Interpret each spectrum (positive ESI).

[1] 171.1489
55.0547/3;
55.0637/2;
72.0446/50 C3H6NO+ loss of C6H13N;
83.0856/13 C6H11+ loss of C3H8N2O;
88.9526/4;
89.0709/80 C3H9N2O+ loss of C6H10;
89.9396/3;
90.0742/2;
122.9377/2;
125.9609/4;
130.9665/15;
148.0185/5;
148.9768/32;
171.1490/100 C9H19N2O+ (precursor)
Call: [M+H]+ of C9H18N2O; best candidate, uncertain: 3-Cyclohexyl-1,1-dimethylurea, CN(C)C(=O)NC1CCCCC1. Confidence 0.58. RT = 3.6 min.
Possible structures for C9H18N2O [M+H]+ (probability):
3-Cyclohexyl-1,1-dimethylurea, CN(C)C(=O)NC1CCCCC1 (0.58)
something else (0.42)

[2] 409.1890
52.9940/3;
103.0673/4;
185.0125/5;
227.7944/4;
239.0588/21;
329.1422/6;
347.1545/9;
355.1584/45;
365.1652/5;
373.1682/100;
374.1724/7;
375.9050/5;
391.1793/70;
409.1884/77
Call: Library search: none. Formula candidates: C19H29N4O4S+ 0.08. Mass differences fit H2O to 391.1793, 2 H2O to 373.1682, 3 H2O to 355.1584. RT = 3.9 min

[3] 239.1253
74.9695/2;
84.9597/11;
100.0770/2;
141.0881/3 C6H14NaO2+ loss of C5H6O2;
186.1106/3;
207.0990/66 C10H16NaO3+ loss of CH4O;
239.1248/100 C11H20NaO4+ (precursor)
Call: Ion formula probably C11H20NaO4+. Confidence 0.72. RT = 3.2 min

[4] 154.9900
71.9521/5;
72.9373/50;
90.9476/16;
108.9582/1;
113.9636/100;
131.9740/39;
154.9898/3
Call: Reads as inorganic or metal-containing ion. Confidence 0.80. RT = 3.8 min

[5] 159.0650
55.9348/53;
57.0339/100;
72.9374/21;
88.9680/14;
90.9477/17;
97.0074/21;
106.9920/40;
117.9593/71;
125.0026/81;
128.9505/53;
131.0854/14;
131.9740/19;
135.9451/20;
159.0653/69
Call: Ion formula probably C7H11O4+. A better scan would help confirm this. RT = 4.1 min

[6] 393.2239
68.0981/1;
80.9482/1;
182.2038/1;
204.0244/1;
357.2004/1;
375.2138/31 C20H32NaO5+ loss of H2O;
376.2171/4;
393.2242/100 C20H34NaO6+ (precursor)
Call: Ion C20H34NaO6+, likely [M+Na]+ of C20H34O6; structure open. A better scan would help confirm this. Confidence 0.82. RT = 3.9 min.
Possible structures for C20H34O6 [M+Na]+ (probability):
6-keto-PGF1a, CCCCCC(O)C=CC1C(O)CC(O)C1CC(=O)CCCCC(=O)O (0.43)
CCCCCC(O)C=CC1OC(C(O)CC=CCCCC(=O)O)CC1O (0.09)
CC1(O)CC23CC1CCC2C(C)(O)C1CC(O)C(C)(C)C1(O)C(O)C3O (0.07)
something else (0.41)

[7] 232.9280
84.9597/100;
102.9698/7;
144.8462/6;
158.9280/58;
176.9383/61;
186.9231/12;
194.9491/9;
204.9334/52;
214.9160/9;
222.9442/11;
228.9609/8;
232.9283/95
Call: Reads as inorganic or metal-containing ion. Confidence 0.80. RT = 3.5 min

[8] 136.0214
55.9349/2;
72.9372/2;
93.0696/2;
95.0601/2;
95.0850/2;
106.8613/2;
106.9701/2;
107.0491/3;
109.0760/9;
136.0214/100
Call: Reads as inorganic or metal-containing ion. A better scan would help confirm this. Confidence 0.78. RT = 3.5 min

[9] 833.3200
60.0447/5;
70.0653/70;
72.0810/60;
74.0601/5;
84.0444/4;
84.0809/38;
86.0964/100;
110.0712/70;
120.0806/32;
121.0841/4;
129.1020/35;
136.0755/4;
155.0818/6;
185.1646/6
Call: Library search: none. No formula scored well. Small ions: 155.0818 C7H11N2O2+, 129.1020 C6H13N2O+, 120.0806 C8H10N+, 110.0712 C5H8N3+, 86.0964 C5H12N+, 84.0809 C5H10N+, 72.0810 C4H10N+, 70.0653 C4H8N+. Commonly read as 120.0806 (phenylalanine immonium), 110.0712 (histidine immonium), 86.0964 (leucine or isoleucine immonium), though other structures fit. RT = 3.9 min

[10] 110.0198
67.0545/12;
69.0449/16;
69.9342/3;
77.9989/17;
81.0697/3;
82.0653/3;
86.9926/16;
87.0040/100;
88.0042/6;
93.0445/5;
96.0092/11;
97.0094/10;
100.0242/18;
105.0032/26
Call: Reads as magnesium adduct ion (MgC2H4N3O+). A better scan would help confirm this. Confidence 0.89. RT = 4.0 min

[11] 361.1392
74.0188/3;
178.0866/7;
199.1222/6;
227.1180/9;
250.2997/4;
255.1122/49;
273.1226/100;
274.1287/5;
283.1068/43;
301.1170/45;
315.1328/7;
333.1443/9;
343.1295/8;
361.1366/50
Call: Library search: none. Formula candidates: C18H21N2O6+ 0.89. The first would be C18H20N2O6 as [M+H]+. Assuming C18H21N2O6+: main product ions: 343.1295 C18H19N2O5+, 333.1443 C17H21N2O5+, 315.1328 C17H19N2O4+, 301.1170 C16H17N2O4+, 283.1068 C16H15N2O3+, 273.1226 C15H17N2O3+, 255.1122 C15H15N2O2+, 227.1180 C14H15N2O+, 199.1222 C13H15N2+, 178.0866 C10H12NO2+. RT = 3.4 min

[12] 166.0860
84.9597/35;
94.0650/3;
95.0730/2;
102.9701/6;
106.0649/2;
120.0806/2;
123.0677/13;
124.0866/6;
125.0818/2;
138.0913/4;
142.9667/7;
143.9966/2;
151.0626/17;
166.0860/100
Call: Ion C9H12NO2+, likely [M+H]+ of C9H11NO2; structure open. RT = 4.0 min

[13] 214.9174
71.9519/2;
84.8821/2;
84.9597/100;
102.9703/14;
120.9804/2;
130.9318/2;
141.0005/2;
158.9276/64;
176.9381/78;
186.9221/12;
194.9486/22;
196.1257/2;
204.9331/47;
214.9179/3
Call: Reads as inorganic or metal-containing ion. Confidence 0.80. RT = 3.3 min

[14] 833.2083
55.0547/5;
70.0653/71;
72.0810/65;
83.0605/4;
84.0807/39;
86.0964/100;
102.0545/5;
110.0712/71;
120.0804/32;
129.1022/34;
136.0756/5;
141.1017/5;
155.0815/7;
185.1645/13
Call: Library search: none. No formula scored well. Small ions: 155.0815 C7H11N2O2+, 141.1017 C7H13N2O+, 129.1022 C6H13N2O+, 120.0804 C8H10N+, 110.0712 C5H8N3+, 86.0964 C5H12N+, 84.0807 C5H10N+, 72.0810 C4H10N+, 70.0653 C4H8N+, 55.0547 C4H7+. Commonly read as 120.0804 (phenylalanine immonium), 110.0712 (histidine immonium), 86.0964 (leucine or isoleucine immonium), though other structures fit. RT = 4.1 min

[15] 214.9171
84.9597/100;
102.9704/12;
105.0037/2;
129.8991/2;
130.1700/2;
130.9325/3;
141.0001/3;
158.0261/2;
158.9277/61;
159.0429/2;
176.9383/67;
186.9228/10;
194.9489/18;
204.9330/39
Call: Reads as inorganic or metal-containing ion. Confidence 0.80. RT = 4.1 min

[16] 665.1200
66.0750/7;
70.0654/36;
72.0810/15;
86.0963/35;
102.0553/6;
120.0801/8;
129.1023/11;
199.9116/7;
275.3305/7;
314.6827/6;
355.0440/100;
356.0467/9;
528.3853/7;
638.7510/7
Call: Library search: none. No formula scored well. Small ions: 129.1023 C6H13N2O+, 120.0801 C8H10N+, 102.0553 C4H8NO2+, 86.0963 C5H12N+, 72.0810 C4H10N+, 70.0654 C4H8N+. Commonly read as 86.0963 (leucine or isoleucine immonium), 70.0654 (proline immonium), though other structures fit. RT = 3.6 min

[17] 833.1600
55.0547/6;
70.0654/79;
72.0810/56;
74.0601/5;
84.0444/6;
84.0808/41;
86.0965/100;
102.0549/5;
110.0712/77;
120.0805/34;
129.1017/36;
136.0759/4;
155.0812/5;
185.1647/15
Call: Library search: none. No formula scored well. Small ions: 129.1017 C6H13N2O+, 120.0805 C8H10N+, 110.0712 C5H8N3+, 102.0549 C4H8NO2+, 86.0965 C5H12N+, 84.0808 C5H10N+, 84.0444 C4H6NO+, 72.0810 C4H10N+, 70.0654 C4H8N+, 55.0547 C4H7+. Commonly read as 120.0805 (phenylalanine immonium), 110.0712 (histidine immonium), 86.0965 (leucine or isoleucine immonium), though other structures fit. RT = 4.0 min

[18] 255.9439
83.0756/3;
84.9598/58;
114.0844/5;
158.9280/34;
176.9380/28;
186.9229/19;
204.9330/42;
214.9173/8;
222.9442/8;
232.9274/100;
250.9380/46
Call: Reads as inorganic or metal-containing ion. Confidence 0.80. RT = 3.7 min

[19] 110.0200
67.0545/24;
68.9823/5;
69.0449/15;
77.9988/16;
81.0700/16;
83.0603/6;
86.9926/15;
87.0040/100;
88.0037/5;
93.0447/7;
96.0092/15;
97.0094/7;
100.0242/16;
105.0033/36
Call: Reads as magnesium adduct ion (MgC2H4N3O+). Confidence 0.65. RT = 3.5 min

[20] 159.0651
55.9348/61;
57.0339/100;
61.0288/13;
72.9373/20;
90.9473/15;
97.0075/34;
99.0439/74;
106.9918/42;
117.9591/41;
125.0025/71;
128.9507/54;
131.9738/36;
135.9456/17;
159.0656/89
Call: Ion formula probably C7H11O4+. RT = 3.6 min

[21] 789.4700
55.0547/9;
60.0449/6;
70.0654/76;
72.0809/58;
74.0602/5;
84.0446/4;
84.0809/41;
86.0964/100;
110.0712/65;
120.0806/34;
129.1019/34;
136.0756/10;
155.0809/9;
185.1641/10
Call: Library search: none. No formula scored well. Small ions: 136.0756 C8H10NO+, 129.1019 C6H13N2O+, 120.0806 C8H10N+, 110.0712 C5H8N3+, 86.0964 C5H12N+, 84.0809 C5H10N+, 74.0602 C3H8NO+, 72.0809 C4H10N+, 70.0654 C4H8N+, 60.0449 C2H6NO+, 55.0547 C4H7+. Commonly read as 120.0806 (phenylalanine immonium), 110.0712 (histidine immonium), 86.0964 (leucine or isoleucine immonium), though other structures fit. RT = 4.0 min

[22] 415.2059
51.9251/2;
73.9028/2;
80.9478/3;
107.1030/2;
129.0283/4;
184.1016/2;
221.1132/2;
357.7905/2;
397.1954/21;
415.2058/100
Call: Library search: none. Formula candidates: C19H31N2O8+ 0.59. The first would be C19H30N2O8 as [M+H]+. Assuming C19H31N2O8+: assigned ions: 397.1954 C19H29N2O7+, 221.1132 C8H17N2O5+. Mass differences fit H2O to 397.1954. RT = 3.9 min

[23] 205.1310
72.0506/2;
84.9597/20;
102.9703/3;
116.0527/2;
146.0597/3;
148.8992/3;
166.9106/3;
178.1201/79 C9H17NNaO+ loss of HCN;
179.1235/2;
188.0707/5;
194.9044/2;
205.1312/100 C10H18N2NaO+ (precursor)
Call: Ion formula probably C10H18N2NaO+. Confidence 0.79. RT = 3.4 min

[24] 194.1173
58.0655/16 C3H8N+;
58.9608/1;
84.9594/1;
107.0488/2;
135.0438/53 C8H7O2+ loss of C3H9N;
136.0473/2;
194.1172/100 C11H16NO2+ (precursor)
Call: [M]+ of C11H16NO2; best candidate, uncertain: (4-carboxyphenyl)methyl-trimethylazanium, C[N+](C)(C)Cc1ccc(C(=O)O)cc1. Confidence 0.58. RT = 3.7 min.
Possible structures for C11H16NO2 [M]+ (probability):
(4-carboxyphenyl)methyl-trimethylazanium, C[N+](C)(C)Cc1ccc(C(=O)O)cc1 (0.58)
(3-carboxyphenyl)methyl-trimethylazanium, C[N+](C)(C)Cc1cccc(C(=O)O)c1 (0.06)
something else (0.36)

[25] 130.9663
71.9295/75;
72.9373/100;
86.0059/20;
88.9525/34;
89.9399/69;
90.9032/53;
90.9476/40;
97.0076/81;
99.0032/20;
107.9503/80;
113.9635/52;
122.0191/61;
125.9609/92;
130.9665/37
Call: Reads as iron adduct ion (FeC2H5NO2+). Confidence 0.97. RT = 3.6 min

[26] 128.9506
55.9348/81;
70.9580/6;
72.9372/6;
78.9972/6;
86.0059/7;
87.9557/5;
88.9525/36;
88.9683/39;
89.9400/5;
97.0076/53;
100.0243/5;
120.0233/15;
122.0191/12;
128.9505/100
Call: Reads as inorganic or metal-containing ion. Confidence 0.80. RT = 3.6 min

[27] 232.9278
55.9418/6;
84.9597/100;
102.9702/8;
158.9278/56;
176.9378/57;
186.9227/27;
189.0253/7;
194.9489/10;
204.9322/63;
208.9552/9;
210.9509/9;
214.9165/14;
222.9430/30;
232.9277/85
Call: Reads as inorganic or metal-containing ion. Confidence 0.80. RT = 4.1 min

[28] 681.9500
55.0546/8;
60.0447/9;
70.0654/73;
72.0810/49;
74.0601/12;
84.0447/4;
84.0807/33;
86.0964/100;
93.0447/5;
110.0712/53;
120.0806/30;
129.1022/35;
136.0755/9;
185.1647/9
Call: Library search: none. No formula scored well. Small ions: 136.0755 C8H10NO+, 129.1022 C6H13N2O+, 120.0806 C8H10N+, 110.0712 C5H8N3+, 86.0964 C5H12N+, 84.0807 C5H10N+, 74.0601 C3H8NO+, 72.0810 C4H10N+, 70.0654 C4H8N+, 60.0447 C2H6NO+, 55.0546 C4H7+. Commonly read as 120.0806 (phenylalanine immonium), 110.0712 (histidine immonium), 86.0964 (leucine or isoleucine immonium), though other structures fit. RT = 3.9 min

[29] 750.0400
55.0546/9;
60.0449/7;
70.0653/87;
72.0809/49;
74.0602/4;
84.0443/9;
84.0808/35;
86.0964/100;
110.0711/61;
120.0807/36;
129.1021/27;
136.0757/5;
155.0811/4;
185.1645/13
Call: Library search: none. No formula scored well. Small ions: 129.1021 C6H13N2O+, 120.0807 C8H10N+, 110.0711 C5H8N3+, 86.0964 C5H12N+, 84.0808 C5H10N+, 84.0443 C4H6NO+, 72.0809 C4H10N+, 70.0653 C4H8N+, 60.0449 C2H6NO+, 55.0546 C4H7+. Commonly read as 120.0807 (phenylalanine immonium), 110.0711 (histidine immonium), 86.0964 (leucine or isoleucine immonium), though other structures fit. RT = 4.0 min

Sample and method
Sample origin: Mus musculus
Instrument: Q Exactive
Study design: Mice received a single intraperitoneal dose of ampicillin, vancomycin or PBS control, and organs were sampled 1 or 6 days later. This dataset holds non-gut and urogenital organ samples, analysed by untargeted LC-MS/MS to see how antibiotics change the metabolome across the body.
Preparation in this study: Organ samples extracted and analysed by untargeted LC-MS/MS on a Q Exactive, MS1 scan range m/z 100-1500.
This injection: material: lung; sex: female
Project: ABX 3D Mouse Plates 22-28
